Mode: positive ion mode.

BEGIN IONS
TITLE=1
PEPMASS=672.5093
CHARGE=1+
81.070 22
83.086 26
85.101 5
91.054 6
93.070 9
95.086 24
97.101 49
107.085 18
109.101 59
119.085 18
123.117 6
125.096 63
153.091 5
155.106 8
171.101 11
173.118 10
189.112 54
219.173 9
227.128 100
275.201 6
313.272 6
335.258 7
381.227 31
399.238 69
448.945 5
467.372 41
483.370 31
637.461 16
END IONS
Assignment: Tentative composition C37H70NO9+. Retention time: 6.0 min.
Peak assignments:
81.070: C6H9+
83.086: C6H11+
85.101: C6H13+
91.054: C7H7+
93.070: C7H9+
95.086: C7H11+
97.101: C7H13+
107.085: C8H11+
109.101: C8H13+
119.085: C9H11+
123.117: C9H15+
125.096: C8H13O+
153.091: C9H13O2+
155.106: C9H15O2+
171.101: C9H15O3+
173.118: C9H17O3+
189.112: C9H17O4+
227.128: C12H19O4+
275.201: C18H27O2+
335.258: C21H35O3+
399.238: C21H35O7+
467.372: C28H51O5+

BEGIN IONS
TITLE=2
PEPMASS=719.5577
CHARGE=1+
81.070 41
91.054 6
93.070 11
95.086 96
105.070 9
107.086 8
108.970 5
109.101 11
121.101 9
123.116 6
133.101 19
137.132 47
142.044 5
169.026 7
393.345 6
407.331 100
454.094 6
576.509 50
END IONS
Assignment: Low-mass fragments fit 137.132 C10H17+, 133.101 C10H13+, 121.101 C9H13+, 109.101 C8H13+, 107.086 C8H11+, 105.070 C8H9+, 95.086 C7H11+, 93.070 C7H9+, 91.054 C7H7+, 81.070 C6H9+. Retention time: 7.4 min.

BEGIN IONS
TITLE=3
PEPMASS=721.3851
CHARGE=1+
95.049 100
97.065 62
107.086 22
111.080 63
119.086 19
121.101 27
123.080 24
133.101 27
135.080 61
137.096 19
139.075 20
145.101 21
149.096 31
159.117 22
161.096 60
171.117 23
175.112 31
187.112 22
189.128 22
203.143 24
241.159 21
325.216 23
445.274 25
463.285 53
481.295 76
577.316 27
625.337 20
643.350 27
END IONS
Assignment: Low-mass fragments fit 171.117 C13H15+, 159.117 C12H15+, 149.096 C10H13O+, 145.101 C11H13+, 137.096 C9H13O+, 135.080 C9H11O+, 133.101 C10H13+, 123.080 C8H11O+, 121.101 C9H13+, 119.086 C9H11+, 111.080 C7H11O+, 107.086 C8H11+, 97.065 C6H9O+, 95.049 C6H7O+. Ranked ion formulas (unconfirmed): C44H53N2O7+ (100% of fragment height). Retention time: 3.5 min.

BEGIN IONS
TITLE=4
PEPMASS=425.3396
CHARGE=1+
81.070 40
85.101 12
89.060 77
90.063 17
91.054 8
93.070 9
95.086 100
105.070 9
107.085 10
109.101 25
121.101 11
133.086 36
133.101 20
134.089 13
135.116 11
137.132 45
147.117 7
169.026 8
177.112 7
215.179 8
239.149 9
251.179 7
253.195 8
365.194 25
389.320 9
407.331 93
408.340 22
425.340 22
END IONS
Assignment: Low-mass fragments fit 147.117 C11H15+, 137.132 C10H17+, 135.116 C10H15+, 133.101 C10H13+, 133.086 C6H13O3+, 121.101 C9H13+, 109.101 C8H13+, 107.085 C8H11+, 105.070 C8H9+, 95.086 C7H11+, 93.070 C7H9+, 91.054 C7H7+, 89.060 C4H9O2+, 85.101 C6H13+, 81.070 C6H9+. Possible markers: 133.086 (polyethylene glycol unit), 89.060 (polyethylene glycol unit). Retention time: 5.5 min.

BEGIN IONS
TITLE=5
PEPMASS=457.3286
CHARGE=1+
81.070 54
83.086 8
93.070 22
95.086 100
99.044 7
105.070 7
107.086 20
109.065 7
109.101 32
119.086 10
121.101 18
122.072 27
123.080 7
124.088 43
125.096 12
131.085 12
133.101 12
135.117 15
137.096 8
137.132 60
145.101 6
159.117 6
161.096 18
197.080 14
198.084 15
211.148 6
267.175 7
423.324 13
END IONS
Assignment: Low-mass fragments fit 159.117 C12H15+, 145.101 C11H13+, 137.132 C10H17+, 137.096 C9H13O+, 135.117 C10H15+, 133.101 C10H13+, 131.085 C10H11+, 125.096 C8H13O+, 123.080 C8H11O+, 121.101 C9H13+, 119.086 C9H11+, 109.101 C8H13+, 109.065 C7H9O+, 107.086 C8H11+, 105.070 C8H9+, 99.044 C5H7O2+, 95.086 C7H11+, 93.070 C7H9+, 83.086 C6H11+, 81.070 C6H9+. Ranked ion formulas (unconfirmed): C24H45N2O6+ (96% of fragment height). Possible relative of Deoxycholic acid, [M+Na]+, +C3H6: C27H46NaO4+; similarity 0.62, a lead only. Retention time: 5.6 min.

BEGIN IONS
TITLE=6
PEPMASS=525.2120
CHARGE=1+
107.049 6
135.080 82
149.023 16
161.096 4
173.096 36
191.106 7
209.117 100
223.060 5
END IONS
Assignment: Ranked ion formulas (unconfirmed): C29H33O9+ (100% of fragment height). Under C29H33O9+: fragments: 223.060 C11H11O5+, 209.117 C12H17O3+, 191.106 C12H15O2+, 173.096 C12H13O+, 161.096 C11H13O+, 149.023 C8H5O3+, 135.080 C9H11O+, 107.049 C7H7O+. Retention time: 4.2 min.

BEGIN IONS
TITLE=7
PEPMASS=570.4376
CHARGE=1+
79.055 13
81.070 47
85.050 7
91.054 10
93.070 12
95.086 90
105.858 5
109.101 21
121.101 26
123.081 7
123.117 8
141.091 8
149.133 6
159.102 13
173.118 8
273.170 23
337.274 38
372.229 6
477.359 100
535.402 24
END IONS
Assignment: Tentative composition C32H60NO7+. Retention time: 5.8 min.
Peak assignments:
79.055: C6H7+
81.070: C6H9+
91.054: C7H7+
93.070: C7H9+
95.086: C7H11+
109.101: C8H13+
121.101: C9H13+
123.081: C8H11O+
123.117: C9H15+
141.091: C8H13O2+
149.133: C11H17+
159.102: C8H15O3+
173.118: C9H17O3+
273.170: C14H25O5+
337.274: C21H37O3+
477.359: C29H49O5+ (C3H11NO2 lost)
535.402: C32H55O6+ (H2O + NH3 lost)

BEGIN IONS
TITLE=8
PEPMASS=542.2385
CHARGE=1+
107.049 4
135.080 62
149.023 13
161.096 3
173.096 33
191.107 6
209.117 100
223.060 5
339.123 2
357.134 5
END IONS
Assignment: Ranked ion formulas (unconfirmed): C29H36NO9+ (100% of fragment height). Under C29H36NO9+: main product ions: 357.134 C20H21O6+, 223.060 C11H11O5+, 209.117 C12H17O3+, 191.107 C12H15O2+, 173.096 C12H13O+, 149.023 C8H5O3+, 135.080 C9H11O+. Retention time: 4.2 min.

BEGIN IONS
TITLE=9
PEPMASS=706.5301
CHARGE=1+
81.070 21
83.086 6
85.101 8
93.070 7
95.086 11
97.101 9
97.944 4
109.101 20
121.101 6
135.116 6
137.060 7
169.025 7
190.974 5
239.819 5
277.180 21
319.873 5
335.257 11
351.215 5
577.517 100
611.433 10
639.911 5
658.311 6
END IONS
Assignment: Tentative composition C38H75NO8P+. The selected precursor is its M+2 isotope peak. Retention time: 5.9 min.

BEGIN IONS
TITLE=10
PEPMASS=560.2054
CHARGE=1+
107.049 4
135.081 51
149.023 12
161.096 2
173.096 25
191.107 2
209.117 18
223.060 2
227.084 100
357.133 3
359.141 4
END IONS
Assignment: Low-mass fragments fit 135.081 C9H11O+. Ranked ion formulas (unconfirmed): C28H35NO9P+ (100% of fragment height). Retention time: 4.9 min.

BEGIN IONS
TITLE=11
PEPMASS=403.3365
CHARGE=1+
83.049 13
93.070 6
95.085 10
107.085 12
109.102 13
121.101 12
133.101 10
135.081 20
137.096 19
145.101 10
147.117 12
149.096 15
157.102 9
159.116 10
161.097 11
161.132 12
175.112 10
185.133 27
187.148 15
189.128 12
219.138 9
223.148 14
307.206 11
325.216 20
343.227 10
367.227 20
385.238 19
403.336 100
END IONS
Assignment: Low-mass fragments fit 161.132 C12H17+, 159.116 C12H15+, 157.102 C12H13+, 149.096 C10H13O+, 147.117 C11H15+, 145.101 C11H13+, 137.096 C9H13O+, 135.081 C9H11O+, 133.101 C10H13+, 121.101 C9H13+, 109.102 C8H13+, 107.085 C8H11+, 95.085 C7H11+, 93.070 C7H9+, 83.049 C5H7O+. Retention time: 4.2 min.

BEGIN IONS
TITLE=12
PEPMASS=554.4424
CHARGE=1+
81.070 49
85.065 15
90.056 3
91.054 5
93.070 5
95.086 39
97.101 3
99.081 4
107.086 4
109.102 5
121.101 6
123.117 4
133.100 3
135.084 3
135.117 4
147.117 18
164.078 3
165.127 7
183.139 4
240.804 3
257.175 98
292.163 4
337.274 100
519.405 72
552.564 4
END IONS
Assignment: Tentative composition C32H60NO6+. Retention time: 5.9 min.
Peak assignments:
81.070: C6H9+
85.065: C5H9O+
91.054: C7H7+
93.070: C7H9+
95.086: C7H11+
107.086: C8H11+
109.102: C8H13+
121.101: C9H13+
123.117: C9H15+
147.117: C11H15+
165.127: C11H17O+
183.139: C11H19O2+
257.175: C14H25O4+
337.274: C21H37O3+
519.405: C32H55O5+ (H2O + NH3 lost)

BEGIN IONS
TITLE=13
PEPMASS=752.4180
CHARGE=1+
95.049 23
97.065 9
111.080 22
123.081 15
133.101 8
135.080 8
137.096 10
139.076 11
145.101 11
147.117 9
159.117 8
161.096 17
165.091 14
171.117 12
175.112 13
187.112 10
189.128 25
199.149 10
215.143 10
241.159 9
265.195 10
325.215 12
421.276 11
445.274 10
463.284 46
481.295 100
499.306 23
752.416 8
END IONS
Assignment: Low-mass fragments fit 171.117 C13H15+, 165.091 C10H13O2+, 159.117 C12H15+, 147.117 C11H15+, 145.101 C11H13+, 139.076 C8H11O2+, 137.096 C9H13O+, 135.080 C9H11O+, 133.101 C10H13+, 123.081 C8H11O+, 111.080 C7H11O+, 97.065 C6H9O+, 95.049 C6H7O+. Ranked ion formulas (unconfirmed): C46H58NO8+ (100% of fragment height). Retention time: 3.7 min.

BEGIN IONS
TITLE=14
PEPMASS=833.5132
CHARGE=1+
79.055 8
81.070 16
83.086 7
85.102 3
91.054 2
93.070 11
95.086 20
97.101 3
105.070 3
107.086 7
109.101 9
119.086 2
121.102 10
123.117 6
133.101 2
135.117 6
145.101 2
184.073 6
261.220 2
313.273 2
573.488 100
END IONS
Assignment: Low-mass fragments fit 135.117 C10H15+, 123.117 C9H15+, 121.102 C9H13+, 109.101 C8H13+, 107.086 C8H11+, 95.086 C7H11+, 93.070 C7H9+, 83.086 C6H11+, 81.070 C6H9+, 79.055 C6H7+. Retention time: 5.2 min.

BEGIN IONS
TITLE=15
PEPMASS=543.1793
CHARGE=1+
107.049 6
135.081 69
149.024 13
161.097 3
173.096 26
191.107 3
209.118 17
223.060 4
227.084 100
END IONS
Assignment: Low-mass fragments fit 135.081 C9H11O+, 107.049 C7H7O+. Ranked ion formulas (unconfirmed): C28H32O9P+ (100% of fragment height). Retention time: 4.9 min.

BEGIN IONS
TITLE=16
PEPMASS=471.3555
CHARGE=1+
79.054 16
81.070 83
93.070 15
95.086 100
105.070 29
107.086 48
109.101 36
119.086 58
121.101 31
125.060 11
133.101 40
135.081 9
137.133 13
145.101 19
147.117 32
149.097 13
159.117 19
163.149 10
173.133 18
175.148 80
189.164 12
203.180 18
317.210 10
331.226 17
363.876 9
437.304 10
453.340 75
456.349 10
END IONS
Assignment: Low-mass fragments fit 173.133 C13H17+, 163.149 C12H19+, 159.117 C12H15+, 149.097 C10H13O+, 147.117 C11H15+, 145.101 C11H13+, 137.133 C10H17+, 135.081 C9H11O+, 133.101 C10H13+, 125.060 C7H9O2+, 121.101 C9H13+, 119.086 C9H11+, 109.101 C8H13+, 107.086 C8H11+, 105.070 C8H9+, 95.086 C7H11+, 93.070 C7H9+, 81.070 C6H9+, 79.054 C6H7+. Ranked ion formulas (unconfirmed): C24H47N4O5+ (93% of fragment height). Retention time: 5.3 min.

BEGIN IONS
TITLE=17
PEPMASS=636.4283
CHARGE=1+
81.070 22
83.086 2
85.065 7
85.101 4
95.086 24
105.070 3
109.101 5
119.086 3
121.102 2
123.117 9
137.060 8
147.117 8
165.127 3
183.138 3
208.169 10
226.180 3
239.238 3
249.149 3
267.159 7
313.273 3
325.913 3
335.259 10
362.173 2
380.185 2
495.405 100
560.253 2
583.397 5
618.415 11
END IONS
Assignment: Ranked ion formulas (unconfirmed): C39H58NO6+ (100% of fragment height). Under C39H58NO6+: fragments: 618.415 C39H56NO5+, 583.397 C36H55O6+, 335.259 C21H35O3+, 267.159 C15H23O4+, 208.169 C13H22NO+, 147.117 C11H15+, 137.060 C8H9O2+, 123.117 C9H15+, 109.101 C8H13+, 95.086 C7H11+, 85.101 C6H13+, 85.065 C5H9O+, 81.070 C6H9+. Retention time: 5.7 min.

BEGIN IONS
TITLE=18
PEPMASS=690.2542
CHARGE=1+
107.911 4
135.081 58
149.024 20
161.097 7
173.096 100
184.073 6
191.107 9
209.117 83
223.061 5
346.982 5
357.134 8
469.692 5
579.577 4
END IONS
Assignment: Low-mass fragments fit 135.081 C9H11O+. Ranked ion formulas (unconfirmed): C37H40NO12+ (88% of fragment height). Retention time: 4.8 min.

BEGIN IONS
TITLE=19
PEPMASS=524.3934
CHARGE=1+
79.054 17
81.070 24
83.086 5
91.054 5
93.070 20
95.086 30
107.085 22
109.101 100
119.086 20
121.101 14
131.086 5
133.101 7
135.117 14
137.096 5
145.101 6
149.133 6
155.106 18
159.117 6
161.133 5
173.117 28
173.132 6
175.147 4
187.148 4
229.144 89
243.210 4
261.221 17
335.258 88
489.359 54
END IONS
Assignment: Low-mass fragments fit 173.132 C13H17+, 173.117 C9H17O3+, 161.133 C12H17+, 159.117 C12H15+, 155.106 C9H15O2+, 149.133 C11H17+, 145.101 C11H13+, 135.117 C10H15+, 133.101 C10H13+, 121.101 C9H13+, 119.086 C9H11+, 109.101 C8H13+, 107.085 C8H11+, 95.086 C7H11+, 93.070 C7H9+, 91.054 C7H7+, 83.086 C6H11+, 81.070 C6H9+, 79.054 C6H7+. Ranked ion formulas (unconfirmed): C30H54NO6+ (100% of fragment height). Retention time: 5.7 min.

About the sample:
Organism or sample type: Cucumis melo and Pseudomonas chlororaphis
Instrument: Q Exactive
Preparation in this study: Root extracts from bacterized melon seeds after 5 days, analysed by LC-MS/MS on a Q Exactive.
This injection: material: seed root; setting: root position: inicio; time: 5 days; strain: FZB42
Dataset: Bacterized roots 3
Tags: bacterial interactions
